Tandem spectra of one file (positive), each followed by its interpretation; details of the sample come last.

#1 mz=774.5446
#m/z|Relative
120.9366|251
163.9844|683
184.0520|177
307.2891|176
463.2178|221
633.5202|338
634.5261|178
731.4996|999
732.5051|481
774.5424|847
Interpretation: Tentative composition C43H78NNaO7P+. This ion alone may not settle the call. Retention 624 s.
Assigned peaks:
633.5202 C41H70NaO3+
731.4996 C41H73NaO7P+
774.5424 C43H78NNaO7P+ (precursor)

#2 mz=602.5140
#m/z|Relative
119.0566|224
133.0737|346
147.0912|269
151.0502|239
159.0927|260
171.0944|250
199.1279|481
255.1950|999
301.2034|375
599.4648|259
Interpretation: Fragments with one fitting formula: 147.0912 C9H11N2+. Retention 633 s.

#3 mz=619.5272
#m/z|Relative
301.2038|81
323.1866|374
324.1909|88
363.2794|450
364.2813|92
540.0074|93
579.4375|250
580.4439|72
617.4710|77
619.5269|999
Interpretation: Unassigned. Retention 634 s.

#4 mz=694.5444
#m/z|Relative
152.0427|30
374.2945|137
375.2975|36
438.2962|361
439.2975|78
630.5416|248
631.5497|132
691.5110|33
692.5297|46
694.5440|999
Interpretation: Reads as inorganic or metal-containing ion. This scan alone may not settle the call. Retention 638 s.

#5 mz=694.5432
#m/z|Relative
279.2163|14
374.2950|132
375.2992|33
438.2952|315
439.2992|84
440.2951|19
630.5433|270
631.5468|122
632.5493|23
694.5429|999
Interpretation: Reads as inorganic or metal-containing ion. This scan alone may not settle the call. Retention 641 s.

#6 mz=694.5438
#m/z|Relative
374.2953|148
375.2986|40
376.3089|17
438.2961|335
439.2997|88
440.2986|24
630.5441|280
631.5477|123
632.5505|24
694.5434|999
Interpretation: Reads as inorganic or metal-containing ion. This scan alone may not settle the call. Retention 643 s.

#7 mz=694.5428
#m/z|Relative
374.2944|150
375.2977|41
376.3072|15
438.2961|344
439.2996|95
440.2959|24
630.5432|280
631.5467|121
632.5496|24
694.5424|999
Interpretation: Reads as inorganic or metal-containing ion. This scan alone may not settle the call. Retention 644 s.

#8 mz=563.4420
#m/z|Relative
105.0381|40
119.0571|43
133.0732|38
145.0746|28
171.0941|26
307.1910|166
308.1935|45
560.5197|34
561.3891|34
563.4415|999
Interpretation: Not annotated. Retention 662 s.

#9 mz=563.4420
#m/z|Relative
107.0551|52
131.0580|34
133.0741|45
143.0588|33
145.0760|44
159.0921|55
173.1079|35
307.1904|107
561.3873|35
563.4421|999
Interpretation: Fragments with one fitting formula: 173.1079 C11H13N2+, 159.0921 C10H11N2+, 145.0760 C9H9N2+. Possible markers: 159.0921 (tryptophan immonium). Retention 663 s.

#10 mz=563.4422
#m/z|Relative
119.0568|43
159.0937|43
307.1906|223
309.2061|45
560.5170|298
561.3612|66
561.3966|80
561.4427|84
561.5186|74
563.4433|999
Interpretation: No confident match or formula. Retention 664 s.

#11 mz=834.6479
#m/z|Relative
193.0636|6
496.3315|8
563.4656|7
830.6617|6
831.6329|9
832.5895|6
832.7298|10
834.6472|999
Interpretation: Tentative composition C47H89NNaO9+. This ion alone may not settle the call. Retention 674 s.

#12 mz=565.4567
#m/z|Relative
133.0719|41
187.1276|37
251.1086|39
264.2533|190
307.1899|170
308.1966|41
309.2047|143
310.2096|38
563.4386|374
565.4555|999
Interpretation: Unknown. Retention 678 s.

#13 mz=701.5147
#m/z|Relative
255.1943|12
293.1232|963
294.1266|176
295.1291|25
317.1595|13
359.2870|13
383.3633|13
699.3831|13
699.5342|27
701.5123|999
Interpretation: Formula candidates: C38H73N2O7S+, score 0.33. Retention 725 s.

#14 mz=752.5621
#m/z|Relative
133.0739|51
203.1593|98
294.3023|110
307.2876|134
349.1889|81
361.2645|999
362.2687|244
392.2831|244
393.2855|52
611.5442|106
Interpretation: Tentatively the lipid PE O-38:5 (C43H78NO7P, [M+H]+). This scan alone may not settle the call. Retention 727 s.

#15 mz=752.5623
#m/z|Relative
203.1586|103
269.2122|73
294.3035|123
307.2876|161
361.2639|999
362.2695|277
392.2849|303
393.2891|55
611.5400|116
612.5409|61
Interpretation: Tentative composition C43H79NO7P+. This scan alone may not settle the call. Retention 728 s.

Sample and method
Organism or sample type: Sarcophyton glaucum
Acquired on: maXis
Preparation in this study: Dried coral extracted with dichloromethane-methanol (1:1); internal standard added; reverse-phase C18 LC, ESI positive, maXis QTOF.
This injection: method: C18 reverse phase, ESI positive, maXis; extract: dichloromethane-methanol (1:1); material: soft coral tissue, dried; latitude and longitude as deposited: 7.54 N, 134.47 E; genotype: clade F
Dataset: Sarcophyton coral samples from Palau
